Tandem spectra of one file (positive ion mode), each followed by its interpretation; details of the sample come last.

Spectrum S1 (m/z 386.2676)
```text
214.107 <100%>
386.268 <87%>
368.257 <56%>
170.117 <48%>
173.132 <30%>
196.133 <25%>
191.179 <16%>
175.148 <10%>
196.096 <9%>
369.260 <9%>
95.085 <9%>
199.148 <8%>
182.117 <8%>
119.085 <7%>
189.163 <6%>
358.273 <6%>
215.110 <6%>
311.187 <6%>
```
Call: Likely formula C24H35NO3 ([M+H]+, ion C24H36NO3+). (p = 0.92). RT 454 s.
Peak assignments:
  386.268: precursor
  368.257: C24H34NO2+ loss of H2O
  358.273: C23H36NO2+ loss of CO
  199.148: C15H19+
  196.133: C11H18NO2+
  196.096: C10H14NO3+
  191.179: C14H23+
  189.163: C14H21+
  182.117: C10H16NO2+
  175.148: C13H19+
  173.132: C13H17+
  170.117: C9H16NO2+
  119.085: C9H11+
  95.085: C7H11+

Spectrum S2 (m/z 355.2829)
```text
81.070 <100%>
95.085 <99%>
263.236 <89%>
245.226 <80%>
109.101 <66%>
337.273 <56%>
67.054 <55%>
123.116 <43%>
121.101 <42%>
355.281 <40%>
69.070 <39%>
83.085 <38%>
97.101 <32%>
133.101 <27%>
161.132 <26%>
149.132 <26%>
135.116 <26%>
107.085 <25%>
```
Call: Likely formula C21H38O4 ([M+H]+, ion C21H39O4+). (p = 0.97). RT 450 s.
Peak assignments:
  355.281: precursor
  337.273: C21H37O3+ loss of H2O
  263.236: C18H31O+ loss of C3H8O3
  245.226: C18H29+
  161.132: C12H17+
  149.132: C11H17+
  135.116: C10H15+
  133.101: C10H13+
  109.101: C8H13+
  107.085: C8H11+
  97.101: C7H13+
  95.085: C7H11+
  83.085: C6H11+
  81.070: C6H9+
  69.070: C5H9+
  67.054: C5H7+

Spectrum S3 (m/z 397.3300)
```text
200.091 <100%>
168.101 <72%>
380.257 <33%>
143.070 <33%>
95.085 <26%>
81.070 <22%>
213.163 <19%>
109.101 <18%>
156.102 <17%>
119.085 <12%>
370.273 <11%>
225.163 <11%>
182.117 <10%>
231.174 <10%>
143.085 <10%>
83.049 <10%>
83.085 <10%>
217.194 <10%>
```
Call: Composition C24H45O4+; not identified further. This scan alone may not settle the call. Some main peaks are unassigned, so the spectrum may be mixed. RT 451 s.

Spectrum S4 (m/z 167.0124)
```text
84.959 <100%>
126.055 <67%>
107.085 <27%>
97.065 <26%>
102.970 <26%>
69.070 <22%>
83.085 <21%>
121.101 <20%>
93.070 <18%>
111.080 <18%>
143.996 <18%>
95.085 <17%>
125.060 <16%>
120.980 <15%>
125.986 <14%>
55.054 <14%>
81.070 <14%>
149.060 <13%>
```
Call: Reads as inorganic or metal-containing ion. This scan alone may not settle the call. (p = 0.78). RT 450 s.

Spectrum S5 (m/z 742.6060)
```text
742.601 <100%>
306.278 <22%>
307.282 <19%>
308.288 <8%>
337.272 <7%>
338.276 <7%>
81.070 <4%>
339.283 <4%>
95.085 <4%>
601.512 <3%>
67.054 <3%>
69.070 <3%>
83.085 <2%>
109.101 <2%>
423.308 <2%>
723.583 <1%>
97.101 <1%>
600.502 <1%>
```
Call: Low-mass fragments fit 109.101 C8H13+, 97.101 C7H13+, 95.085 C7H11+, 83.085 C6H11+, 81.070 C6H9+, 69.070 C5H9+, 67.054 C5H7+. RT 455 s.

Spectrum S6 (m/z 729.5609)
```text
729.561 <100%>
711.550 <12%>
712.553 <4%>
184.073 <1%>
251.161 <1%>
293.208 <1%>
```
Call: Mass differences fit H2O to 711.550. Tentative formulas, best first: C43H78NaO7+ (77% of fragment height). RT 453 s.

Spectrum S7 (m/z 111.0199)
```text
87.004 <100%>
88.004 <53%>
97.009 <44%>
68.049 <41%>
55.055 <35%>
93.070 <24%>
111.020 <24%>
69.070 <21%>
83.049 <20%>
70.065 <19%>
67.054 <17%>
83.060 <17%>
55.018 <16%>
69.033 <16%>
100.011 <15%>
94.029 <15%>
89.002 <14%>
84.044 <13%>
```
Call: Low-mass fragments fit 55.018 C3H3O+. RT 456 s.

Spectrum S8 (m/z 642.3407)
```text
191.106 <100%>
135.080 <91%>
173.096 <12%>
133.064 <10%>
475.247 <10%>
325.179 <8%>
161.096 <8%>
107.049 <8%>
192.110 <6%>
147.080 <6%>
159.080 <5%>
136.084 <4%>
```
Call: [M+NH4]+ of C39H44O7, probably CC(C)(c1ccc(OCC(O)COc2ccc(C(C)(C)c3ccc(OCC4CO4)cc3)cc2)cc1)c1ccc(OCC2CO2)cc1. Class: Benzene and substituted derivatives. (p = 0.70). RT 456 s.
Candidates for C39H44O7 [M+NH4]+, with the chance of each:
  CC(C)(c1ccc(OCC(O)COc2ccc(C(C)(C)c3ccc(OCC4CO4)cc3)cc2)cc1)c1ccc(OCC2CO2)cc1, p=0.70
  not listed, p=0.30
Peak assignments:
  475.247: C30H35O5+
  325.179: C21H25O3+
  191.106: C12H15O2+ from *C(C)(C)c1ccc(OCC2CO2)cc1
  173.096: C12H13O+
  161.096: C11H13O+
  159.080: C11H11O+
  147.080: C10H11O+
  135.080: C9H11O+
  133.064: C9H9O+
  107.049: C7H7O+

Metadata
Sample origin: Alternaria
MS platform: Q Exactive
Preparation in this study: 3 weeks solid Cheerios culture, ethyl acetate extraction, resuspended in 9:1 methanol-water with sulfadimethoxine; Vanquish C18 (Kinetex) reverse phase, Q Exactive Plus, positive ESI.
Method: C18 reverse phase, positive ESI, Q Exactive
Extract: ethyl acetate
Time: 3 weeks
Material: fungal culture extract
Data set: Chemical and Genetic Fungal Diversity
Tags: LCMS, ALTERNARIA
